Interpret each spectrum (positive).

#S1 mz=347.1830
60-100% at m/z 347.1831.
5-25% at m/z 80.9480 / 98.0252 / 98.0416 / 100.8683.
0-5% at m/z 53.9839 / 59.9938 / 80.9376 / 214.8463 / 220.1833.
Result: Tentative composition C18H28NaO5+. This ion alone may not settle the call. RT = 353 s

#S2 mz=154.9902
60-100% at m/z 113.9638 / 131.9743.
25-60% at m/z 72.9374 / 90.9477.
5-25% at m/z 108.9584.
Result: Likely inorganic or metal-containing ion. Estimated probability 0.80. RT = 355 s

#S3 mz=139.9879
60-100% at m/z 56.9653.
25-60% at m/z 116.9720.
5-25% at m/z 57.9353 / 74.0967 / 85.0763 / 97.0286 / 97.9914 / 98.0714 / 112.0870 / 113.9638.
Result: Likely inorganic or metal-containing ion. A better scan would help confirm this. Estimated probability 0.72. RT = 355 s

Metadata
MS platform: Q Exactive
Study design: Untargeted LC-MS/MS of saliva from adults with a range of depressive symptoms, lean to obese, to link the oral microbiome and metabolome with obesity, depressive symptoms and inflammation. Saliva was collected at five times across one day. Water blanks and standard mixes were run alongside.
Run type: blank
Data set: SEED - Saliva Dataset
Repository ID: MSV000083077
